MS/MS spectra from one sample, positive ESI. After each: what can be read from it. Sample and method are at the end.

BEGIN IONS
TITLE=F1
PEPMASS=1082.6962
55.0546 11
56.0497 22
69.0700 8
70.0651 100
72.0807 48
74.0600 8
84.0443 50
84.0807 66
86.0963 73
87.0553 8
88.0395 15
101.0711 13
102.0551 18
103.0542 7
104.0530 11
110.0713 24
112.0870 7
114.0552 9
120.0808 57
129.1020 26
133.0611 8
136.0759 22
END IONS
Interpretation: By mass alone: 136.0759 C8H10NO+, 129.1020 C6H13N2O+, 120.0808 C8H10N+, 114.0552 C5H8NO2+, 112.0870 C5H10N3+, 110.0713 C5H8N3+, 103.0542 C8H7+, 102.0551 C4H8NO2+, 101.0711 C4H9N2O+, 88.0395 C3H6NO2+, 87.0553 C3H7N2O+, 86.0963 C5H12N+, 84.0807 C5H10N+, 84.0443 C4H6NO+, 74.0600 C3H8NO+, 72.0807 C4H10N+, 70.0651 C4H8N+, 69.0700 C5H9+, 56.0497 C3H6N+, 55.0546 C4H7+. Possible markers: 136.0759 (tyrosine immonium), 120.0808 (phenylalanine immonium), 110.0713 (histidine immonium). RT = 310 s

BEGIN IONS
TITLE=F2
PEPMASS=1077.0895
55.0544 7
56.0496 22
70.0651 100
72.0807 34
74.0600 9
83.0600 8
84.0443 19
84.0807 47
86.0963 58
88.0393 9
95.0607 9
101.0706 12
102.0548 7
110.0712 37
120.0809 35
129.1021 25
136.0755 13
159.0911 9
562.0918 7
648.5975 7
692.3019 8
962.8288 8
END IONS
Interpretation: By mass alone: 159.0911 C10H11N2+, 136.0755 C8H10NO+, 129.1021 C6H13N2O+, 120.0809 C8H10N+, 110.0712 C5H8N3+, 102.0548 C4H8NO2+, 101.0706 C4H9N2O+, 95.0607 C5H7N2+, 88.0393 C3H6NO2+, 86.0963 C5H12N+, 84.0807 C5H10N+, 84.0443 C4H6NO+, 83.0600 C4H7N2+, 74.0600 C3H8NO+, 72.0807 C4H10N+, 70.0651 C4H8N+, 56.0496 C3H6N+, 55.0544 C4H7+. Possible markers: 120.0809 (phenylalanine immonium), 110.0712 (histidine immonium), 86.0963 (leucine or isoleucine immonium). RT = 310 s

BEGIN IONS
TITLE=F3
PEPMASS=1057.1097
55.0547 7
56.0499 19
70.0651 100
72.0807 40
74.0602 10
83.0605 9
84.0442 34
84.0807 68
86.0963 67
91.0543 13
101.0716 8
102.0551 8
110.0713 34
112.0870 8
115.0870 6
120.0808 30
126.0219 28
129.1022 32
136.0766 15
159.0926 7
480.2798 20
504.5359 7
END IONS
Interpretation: By mass alone: 129.1022 C6H13N2O+, 120.0808 C8H10N+, 115.0870 C5H11N2O+, 112.0870 C5H10N3+, 110.0713 C5H8N3+, 102.0551 C4H8NO2+, 91.0543 C7H7+, 86.0963 C5H12N+, 84.0807 C5H10N+, 84.0442 C4H6NO+, 83.0605 C4H7N2+, 74.0602 C3H8NO+, 72.0807 C4H10N+, 70.0651 C4H8N+, 56.0499 C3H6N+, 55.0547 C4H7+. Possible markers: 120.0808 (phenylalanine immonium), 110.0713 (histidine immonium), 86.0963 (leucine or isoleucine immonium). RT = 311 s

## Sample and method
Source: Mus musculus
Acquired on: Q Exactive
Study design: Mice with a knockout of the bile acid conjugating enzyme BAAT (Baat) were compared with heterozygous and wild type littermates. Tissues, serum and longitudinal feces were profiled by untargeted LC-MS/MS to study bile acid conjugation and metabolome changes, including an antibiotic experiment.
Material: ileum
Extract: 70% methanol
Study: BAAT knockout mouse metabolome
